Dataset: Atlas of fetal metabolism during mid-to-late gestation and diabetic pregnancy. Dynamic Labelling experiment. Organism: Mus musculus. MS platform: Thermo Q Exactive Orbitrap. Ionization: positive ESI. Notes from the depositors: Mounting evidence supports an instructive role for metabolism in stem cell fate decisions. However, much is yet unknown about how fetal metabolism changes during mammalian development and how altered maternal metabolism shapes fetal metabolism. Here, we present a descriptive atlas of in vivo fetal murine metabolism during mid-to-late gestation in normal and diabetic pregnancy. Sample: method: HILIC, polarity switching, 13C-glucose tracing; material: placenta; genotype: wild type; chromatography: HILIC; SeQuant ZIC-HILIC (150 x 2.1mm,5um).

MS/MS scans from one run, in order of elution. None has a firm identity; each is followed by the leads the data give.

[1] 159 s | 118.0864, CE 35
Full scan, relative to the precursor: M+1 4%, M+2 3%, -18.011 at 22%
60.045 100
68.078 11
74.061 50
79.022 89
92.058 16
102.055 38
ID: Composition C5H12NO2+; not identified further. A better scan would help confirm this. (p = 0.95).
Peak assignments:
  102.055 C4H8NO2+
  74.061 C3H8NO+
  60.045 C2H6NO+

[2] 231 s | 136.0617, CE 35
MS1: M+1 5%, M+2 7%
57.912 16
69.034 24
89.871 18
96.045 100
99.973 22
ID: Best ion formula, uncertain: C5H6N5+. Much of the strong signal is not assigned to this ion.

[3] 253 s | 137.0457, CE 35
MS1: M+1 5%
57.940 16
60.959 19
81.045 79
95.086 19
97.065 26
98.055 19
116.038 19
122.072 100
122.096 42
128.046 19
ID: Best ion formula, uncertain: C5H5N4O+. Much of the strong signal is not assigned to this ion.

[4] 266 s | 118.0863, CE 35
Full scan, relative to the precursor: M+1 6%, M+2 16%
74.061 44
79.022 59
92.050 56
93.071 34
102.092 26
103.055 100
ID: Composition C5H12NO2+; not identified further. A better scan would help confirm this. Much of the strong signal is not assigned to this ion.

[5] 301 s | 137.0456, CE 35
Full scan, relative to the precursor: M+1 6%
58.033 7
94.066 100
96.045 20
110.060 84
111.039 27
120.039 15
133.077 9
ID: Composition C5H5N4O+; not identified further. A better scan would help confirm this. Much of the strong signal is not assigned to this ion.

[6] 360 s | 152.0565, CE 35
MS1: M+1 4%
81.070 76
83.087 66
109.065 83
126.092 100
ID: Composition C5H6N5O+; not identified further. A better scan would help confirm this. Much of the strong signal is not assigned to this ion.
